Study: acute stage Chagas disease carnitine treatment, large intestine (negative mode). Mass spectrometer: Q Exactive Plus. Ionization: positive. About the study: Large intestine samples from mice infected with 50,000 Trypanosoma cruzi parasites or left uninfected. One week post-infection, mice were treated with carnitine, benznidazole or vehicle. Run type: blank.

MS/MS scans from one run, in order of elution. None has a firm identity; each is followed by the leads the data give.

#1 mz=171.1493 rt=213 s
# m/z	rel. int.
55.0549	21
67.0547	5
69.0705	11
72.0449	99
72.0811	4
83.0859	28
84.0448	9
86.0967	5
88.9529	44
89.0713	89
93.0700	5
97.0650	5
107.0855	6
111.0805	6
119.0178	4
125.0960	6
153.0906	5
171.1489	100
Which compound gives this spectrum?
Ion C9H19N2O+, likely [M+H]+ of C9H18N2O; structure open. (p = 0.89).
Chance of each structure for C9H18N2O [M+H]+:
35% 3-Cyclohexyl-1,1-dimethylurea, CN(C)C(=O)NC1CCCCC1
65% none of these

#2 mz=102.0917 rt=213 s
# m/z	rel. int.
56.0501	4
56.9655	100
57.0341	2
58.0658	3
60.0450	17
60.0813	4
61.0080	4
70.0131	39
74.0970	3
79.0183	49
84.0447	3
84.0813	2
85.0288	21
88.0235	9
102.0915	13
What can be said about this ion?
Mass differences fit C3H6 to 60.0450.

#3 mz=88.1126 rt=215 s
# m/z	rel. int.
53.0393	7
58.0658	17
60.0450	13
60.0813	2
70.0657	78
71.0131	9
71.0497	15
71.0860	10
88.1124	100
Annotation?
Mass differences fit NH3 to 71.0860. Ion C5H14N+, likely [M+H]+ of C5H13N; structure open.

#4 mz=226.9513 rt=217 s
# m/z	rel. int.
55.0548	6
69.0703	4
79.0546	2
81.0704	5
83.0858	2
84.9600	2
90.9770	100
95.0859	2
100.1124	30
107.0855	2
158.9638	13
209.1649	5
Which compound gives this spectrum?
Reads as salt cluster ion (C3H3O6Na4+). (p = 0.97)

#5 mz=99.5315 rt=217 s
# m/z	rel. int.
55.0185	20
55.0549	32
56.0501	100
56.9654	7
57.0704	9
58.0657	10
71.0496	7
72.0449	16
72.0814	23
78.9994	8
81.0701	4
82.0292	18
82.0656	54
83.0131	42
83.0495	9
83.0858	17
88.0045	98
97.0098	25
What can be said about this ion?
Unassigned.

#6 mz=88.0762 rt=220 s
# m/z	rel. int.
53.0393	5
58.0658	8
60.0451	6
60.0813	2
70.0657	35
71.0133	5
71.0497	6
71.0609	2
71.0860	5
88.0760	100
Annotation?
Mass differences fit NH3 to 71.0497, H2O to 70.0657, C2H4 to 60.0451, CH2O to 58.0658. Ion C4H10NO+, likely [M+H]+ of C4H9NO; structure open. (p = 0.82).
Chance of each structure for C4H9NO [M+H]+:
7% 2-methylazetidin-2-ol, CC1(O)CCN1
5% 3-aminobut-3-en-2-ol, C=C(N)C(C)O
3% 1-imino-2-methylpropan-2-ol, CC(C)(O)C=N
85% none of these

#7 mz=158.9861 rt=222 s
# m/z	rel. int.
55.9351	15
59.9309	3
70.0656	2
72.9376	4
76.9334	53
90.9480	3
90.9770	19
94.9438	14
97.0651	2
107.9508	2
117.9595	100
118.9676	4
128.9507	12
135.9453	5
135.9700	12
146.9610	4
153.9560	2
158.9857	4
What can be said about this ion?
Likely inorganic or metal-containing ion. (p = 0.80)

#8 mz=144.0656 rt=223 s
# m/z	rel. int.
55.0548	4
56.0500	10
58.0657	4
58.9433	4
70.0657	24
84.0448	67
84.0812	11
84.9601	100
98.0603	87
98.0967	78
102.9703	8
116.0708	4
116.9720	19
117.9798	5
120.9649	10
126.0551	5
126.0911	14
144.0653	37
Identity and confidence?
Mass differences fit CH2O2 to 98.0603, C2H4O2 to 84.0448, C2H2O3 to 70.0657. Composition C6H10NO3+; not identified further.

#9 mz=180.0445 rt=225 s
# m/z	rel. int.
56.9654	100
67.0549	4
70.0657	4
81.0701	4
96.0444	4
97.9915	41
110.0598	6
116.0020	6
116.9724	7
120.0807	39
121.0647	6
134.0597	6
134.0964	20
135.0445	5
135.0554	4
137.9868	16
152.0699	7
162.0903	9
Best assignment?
Reads as calcium adduct ion (CaC6H10N3O+). (p = 0.77)

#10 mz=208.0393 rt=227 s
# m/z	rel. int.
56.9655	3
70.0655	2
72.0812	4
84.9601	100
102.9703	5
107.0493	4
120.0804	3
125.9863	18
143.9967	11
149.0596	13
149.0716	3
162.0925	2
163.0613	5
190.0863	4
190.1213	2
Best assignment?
Likely inorganic or metal-containing ion. (p = 0.80)

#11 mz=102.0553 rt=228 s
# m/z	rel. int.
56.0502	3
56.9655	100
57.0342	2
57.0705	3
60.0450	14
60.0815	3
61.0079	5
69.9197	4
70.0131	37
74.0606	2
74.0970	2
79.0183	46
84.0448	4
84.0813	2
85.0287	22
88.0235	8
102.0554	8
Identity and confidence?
Mass differences fit NH3 to 85.0287, C2H2O to 60.0450. Best ion formula, uncertain: C4H8NO2+. Some main peaks are unassigned, so the spectrum may be mixed.

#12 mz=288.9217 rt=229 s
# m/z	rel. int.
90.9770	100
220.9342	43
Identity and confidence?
Likely inorganic or metal-containing ion. (p = 0.65)

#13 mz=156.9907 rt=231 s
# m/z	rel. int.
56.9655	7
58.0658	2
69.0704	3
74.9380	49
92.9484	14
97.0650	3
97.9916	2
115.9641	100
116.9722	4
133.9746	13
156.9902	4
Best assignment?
Likely inorganic or metal-containing ion. (p = 0.80)

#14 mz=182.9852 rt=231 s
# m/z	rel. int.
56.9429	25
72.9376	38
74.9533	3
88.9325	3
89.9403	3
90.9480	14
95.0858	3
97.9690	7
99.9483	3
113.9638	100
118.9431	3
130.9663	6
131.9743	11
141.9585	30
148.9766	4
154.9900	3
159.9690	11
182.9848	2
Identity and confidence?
Likely inorganic or metal-containing ion. (p = 0.80)

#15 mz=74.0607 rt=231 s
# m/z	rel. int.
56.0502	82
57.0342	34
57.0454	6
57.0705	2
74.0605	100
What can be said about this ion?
Mass differences fit NH3 to 57.0342, H2O to 56.0502. Best ion formula, uncertain: C3H8NO+. (p = 0.89).
Chance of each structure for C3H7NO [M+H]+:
15% 2-aminoprop-2-en-1-ol, C=C(N)CO
11% N-Methylacetamide, CNC(C)=O
9% Propanamide, CCC(N)=O
8% 3-aminoprop-2-en-1-ol, NC=CCO
7% Aminoacetone, CC(=O)CN
50% none of these

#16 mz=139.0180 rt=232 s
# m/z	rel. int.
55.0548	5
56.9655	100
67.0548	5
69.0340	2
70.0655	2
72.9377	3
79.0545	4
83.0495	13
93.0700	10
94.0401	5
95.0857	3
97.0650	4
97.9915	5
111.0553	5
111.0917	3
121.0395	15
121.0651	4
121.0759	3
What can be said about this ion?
No confident match or formula.

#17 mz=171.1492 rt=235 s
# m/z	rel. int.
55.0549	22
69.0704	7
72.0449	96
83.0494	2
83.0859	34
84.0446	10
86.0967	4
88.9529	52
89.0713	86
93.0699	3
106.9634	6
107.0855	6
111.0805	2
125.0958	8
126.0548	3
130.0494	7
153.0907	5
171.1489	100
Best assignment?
Ion C9H19N2O+, likely [M+H]+ of C9H18N2O; structure open. (p = 0.88).
Chance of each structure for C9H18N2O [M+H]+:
35% 3-Cyclohexyl-1,1-dimethylurea, CN(C)C(=O)NC1CCCCC1
65% none of these

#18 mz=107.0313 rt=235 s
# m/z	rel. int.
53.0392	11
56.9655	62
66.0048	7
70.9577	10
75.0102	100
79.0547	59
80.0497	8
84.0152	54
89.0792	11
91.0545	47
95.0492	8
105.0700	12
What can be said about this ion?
Unassigned.

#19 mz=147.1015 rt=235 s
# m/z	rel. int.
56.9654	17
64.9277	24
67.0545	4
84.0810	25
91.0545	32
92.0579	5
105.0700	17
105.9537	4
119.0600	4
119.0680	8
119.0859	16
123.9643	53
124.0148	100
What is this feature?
Low-mass fragments fit 84.0810 C5H10N+.

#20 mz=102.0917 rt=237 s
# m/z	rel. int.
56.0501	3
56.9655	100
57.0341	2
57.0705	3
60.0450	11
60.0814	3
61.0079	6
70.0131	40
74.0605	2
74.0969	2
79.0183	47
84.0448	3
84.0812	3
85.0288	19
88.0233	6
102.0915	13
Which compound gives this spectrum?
Mass differences fit C3H6 to 60.0450.

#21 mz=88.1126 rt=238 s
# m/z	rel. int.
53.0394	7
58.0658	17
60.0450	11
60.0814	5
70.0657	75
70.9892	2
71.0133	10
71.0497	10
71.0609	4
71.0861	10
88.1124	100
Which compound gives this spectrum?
Mass differences fit NH3 to 71.0861. Ion C5H14N+, likely [M+H]+ of C5H13N; structure open.

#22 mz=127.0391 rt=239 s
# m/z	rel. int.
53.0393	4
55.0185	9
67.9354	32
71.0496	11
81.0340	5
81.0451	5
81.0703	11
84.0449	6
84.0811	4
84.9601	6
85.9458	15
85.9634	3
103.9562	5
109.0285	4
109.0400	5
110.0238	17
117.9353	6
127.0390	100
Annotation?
Mass differences fit H2O to 109.0285, CH2O2 to 81.0340, C2H2O3 to 53.0393. Low-mass fragments fit 109.0285 C6H5O2+, 81.0451 C4H5N2+.

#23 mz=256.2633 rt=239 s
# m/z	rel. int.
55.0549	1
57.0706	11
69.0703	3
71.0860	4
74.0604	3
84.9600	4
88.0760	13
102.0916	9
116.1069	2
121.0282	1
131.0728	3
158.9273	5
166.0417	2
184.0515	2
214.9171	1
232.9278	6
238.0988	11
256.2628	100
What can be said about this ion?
Tentatively Palmitamide, CCCCCCCCCCCCCCCC(N)=O or a related isomer (C16H33NO, [M+H]+). (p = 0.60).
Chance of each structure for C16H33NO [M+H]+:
27% Palmitamide, CCCCCCCCCCCCCCCC(N)=O
73% none of these

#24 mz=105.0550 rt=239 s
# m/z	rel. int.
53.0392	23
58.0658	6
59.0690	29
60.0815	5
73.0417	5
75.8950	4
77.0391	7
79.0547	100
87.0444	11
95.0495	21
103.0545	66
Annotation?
Mass differences fit H2O to 87.0444. Best ion formula, uncertain: C4H9O3+.

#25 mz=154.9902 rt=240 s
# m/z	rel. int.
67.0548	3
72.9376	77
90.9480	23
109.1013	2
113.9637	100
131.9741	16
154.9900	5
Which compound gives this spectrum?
Likely inorganic or metal-containing ion. (p = 0.80)
